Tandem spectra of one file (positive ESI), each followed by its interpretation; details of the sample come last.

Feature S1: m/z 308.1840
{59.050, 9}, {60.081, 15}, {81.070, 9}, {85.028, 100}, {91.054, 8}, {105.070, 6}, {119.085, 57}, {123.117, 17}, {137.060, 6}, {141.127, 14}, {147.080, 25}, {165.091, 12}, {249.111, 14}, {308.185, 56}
Ion C17H26NO4+, likely [M+H]+ of C17H25NO4; structure open. RT 203 s.
Peak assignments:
- 308.185: C17H26NO4+ precursor
- 165.091: C10H13O2+
- 147.080: C10H11O+
- 141.127: C9H17O+
- 137.060: C8H9O2+
- 123.117: C9H15+
- 119.085: C9H11+
- 105.070: C8H9+
- 91.054: C7H7+
- 85.028: C4H5O2+
- 81.070: C6H9+
- 60.081: C3H10N+
- 59.050: C3H7O+

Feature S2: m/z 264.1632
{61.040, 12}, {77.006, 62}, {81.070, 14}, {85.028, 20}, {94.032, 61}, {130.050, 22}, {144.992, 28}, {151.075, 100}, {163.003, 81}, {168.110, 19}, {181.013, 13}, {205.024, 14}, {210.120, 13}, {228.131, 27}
Formula: undetermined. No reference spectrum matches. RT 203 s.

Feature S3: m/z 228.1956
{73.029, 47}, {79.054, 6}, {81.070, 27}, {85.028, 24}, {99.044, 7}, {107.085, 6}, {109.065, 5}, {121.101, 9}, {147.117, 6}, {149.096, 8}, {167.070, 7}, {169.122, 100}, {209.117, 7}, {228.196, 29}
Ion C13H26NO2+, likely [M]+ of C13H26NO2; structure open. RT 202 s.
Peak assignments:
- 228.196: C13H26NO2+ precursor
- 169.122: C10H17O2+
- 147.117: C11H15+
- 121.101: C9H13+
- 109.065: C7H9O+
- 107.085: C8H11+
- 99.044: C5H7O2+
- 85.028: C4H5O2+
- 81.070: C6H9+
- 79.054: C6H7+
- 73.029: C3H5O2+

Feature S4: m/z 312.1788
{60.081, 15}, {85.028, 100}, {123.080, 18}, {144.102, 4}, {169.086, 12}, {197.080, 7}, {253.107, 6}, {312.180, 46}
Tentative composition C16H26NO5+. RT 202 s.
Peak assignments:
- 312.180: C16H26NO5+ precursor
- 253.107: C13H17O5+
- 197.080: C10H13O4+
- 169.086: C9H13O3+
- 144.102: C7H14NO2+
- 123.080: C8H11O+
- 85.028: C4H5O2+
- 60.081: C3H10N+

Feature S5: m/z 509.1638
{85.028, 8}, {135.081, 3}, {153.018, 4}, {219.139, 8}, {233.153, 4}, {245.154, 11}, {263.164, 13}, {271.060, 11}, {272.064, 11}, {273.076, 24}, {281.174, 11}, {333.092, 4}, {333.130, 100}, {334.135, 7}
Mass differences fit C6H8O6 to 333.130. By mass alone: 85.028 C4H5O2+. Ranked ion formulas (unconfirmed): C18H30N4O11P+ (100% of fragment height). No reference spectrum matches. RT 202 s.

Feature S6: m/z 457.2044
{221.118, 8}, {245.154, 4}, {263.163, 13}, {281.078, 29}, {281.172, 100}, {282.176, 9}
Ion C20H34NaO10+, likely [M+Na]+ of C20H34O10; structure open. This ion alone may not settle the call. RT 202 s.
Peak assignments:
- 281.172: C14H26NaO4+
- 263.163: C16H23O3+
- 221.118: C13H17O3+

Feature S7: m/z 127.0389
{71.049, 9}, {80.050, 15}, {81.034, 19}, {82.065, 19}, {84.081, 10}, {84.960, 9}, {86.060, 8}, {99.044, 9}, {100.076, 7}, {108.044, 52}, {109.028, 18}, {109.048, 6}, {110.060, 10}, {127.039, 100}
Mass differences fit H2O to 109.028, CO to 99.044, CH2O2 to 81.034. By mass alone: 109.028 C6H5O2+, 99.044 C5H7O2+, 81.034 C5H5O+, 71.049 C4H7O+. Formula: undetermined. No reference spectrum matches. RT 201 s.

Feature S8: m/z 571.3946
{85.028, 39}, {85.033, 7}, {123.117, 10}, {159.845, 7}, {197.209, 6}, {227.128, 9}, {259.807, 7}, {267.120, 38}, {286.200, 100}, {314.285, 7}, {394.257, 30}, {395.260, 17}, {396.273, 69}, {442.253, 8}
Ion formula C30H55N2O8+; adduct and structure open. A better scan would help confirm this. RT 203 s.
Peak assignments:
- 396.273: C22H38NO5+
- 394.257: C22H36NO5+
- 314.285: C22H36N+
- 286.200: C15H28NO4+
- 227.128: C12H19O4+
- 123.117: C9H15+
- 85.028: C4H5O2+

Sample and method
Species: Homo sapiens
Acquired on: Q Exactive
Study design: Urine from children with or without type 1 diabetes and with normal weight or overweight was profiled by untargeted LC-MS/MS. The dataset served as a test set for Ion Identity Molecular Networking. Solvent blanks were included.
Sample: material: urine; clinical group: no diabetes, overweight; method: C18 RP-UHPLC, positive mode, Q Exactive
Dataset: IIN - Seed Urine Data
Tags: Urine, Diabetes, Human
